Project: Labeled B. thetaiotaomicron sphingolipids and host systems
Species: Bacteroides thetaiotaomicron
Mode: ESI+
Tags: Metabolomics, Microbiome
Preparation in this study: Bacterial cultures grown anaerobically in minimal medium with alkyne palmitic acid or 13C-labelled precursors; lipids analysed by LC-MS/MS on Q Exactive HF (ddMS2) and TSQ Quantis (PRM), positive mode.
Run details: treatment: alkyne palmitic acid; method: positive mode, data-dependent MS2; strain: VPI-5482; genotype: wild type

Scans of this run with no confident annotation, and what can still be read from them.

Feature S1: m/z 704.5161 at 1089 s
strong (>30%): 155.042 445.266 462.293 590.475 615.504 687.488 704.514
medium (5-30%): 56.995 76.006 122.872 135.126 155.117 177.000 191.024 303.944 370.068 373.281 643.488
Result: Precursor loses NH3 to 687.488. Fragments with one fitting formula: 155.117 C8H15N2O+.

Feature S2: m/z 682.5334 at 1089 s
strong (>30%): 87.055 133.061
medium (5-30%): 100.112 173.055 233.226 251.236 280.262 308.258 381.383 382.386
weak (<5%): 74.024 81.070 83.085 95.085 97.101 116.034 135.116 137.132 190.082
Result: Fragments with one fitting formula: 173.055 C6H9N2O4+, 100.112 C6H14N+, 87.055 C3H7N2O+.

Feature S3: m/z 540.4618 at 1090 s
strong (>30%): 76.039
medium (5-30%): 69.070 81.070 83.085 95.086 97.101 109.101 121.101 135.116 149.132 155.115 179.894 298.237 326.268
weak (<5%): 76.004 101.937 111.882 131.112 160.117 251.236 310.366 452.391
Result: Tentatively CC(C)CCCCCCCCCCCC(=O)OC(CCCCCCCCCC(C)C)CC(=O)NCC(=O)O or a related isomer (C32H61NO5, [M+H]+). Likely class: Carboxylic acids and derivatives. Estimated probability 0.51.
Peak formulas, by exact mass: 69.070: C5H9+; 76.039: C2H6NO2+; 81.070: C6H9+; 83.085: C6H11+; 95.086: C7H11+; 97.101: C7H13+; 109.101: C8H13+; 121.101: C9H13+; 135.116: C10H15+; 149.132: C11H17+; 298.237: C17H32NO3+; 326.268: C19H36NO3+
Structure candidates for C32H61NO5 [M+H]+, most likely first: CC(C)CCCCCCCCCCCC(=O)OC(CCCCCCCCCC(C)C)CC(=O)NCC(=O)O 0.26; 2-(8-pentadecanoyloxypentadecanoylamino)acetic acid, CCCCCCCCCCCCCCC(=O)OC(CCCCCCC)CCCCCCC(=O)NCC(=O)O 0.08; 2-(8-tetradecanoyloxyhexadecanoylamino)acetic acid, CCCCCCCCCCCCCC(=O)OC(CCCCCCCC)CCCCCCC(=O)NCC(=O)O 0.05; CC(C)CCCCCCCCCCC(=O)OC(CCCCCCCCCCC(C)C)CC(=O)NCC(=O)O 0.04; other 0.57
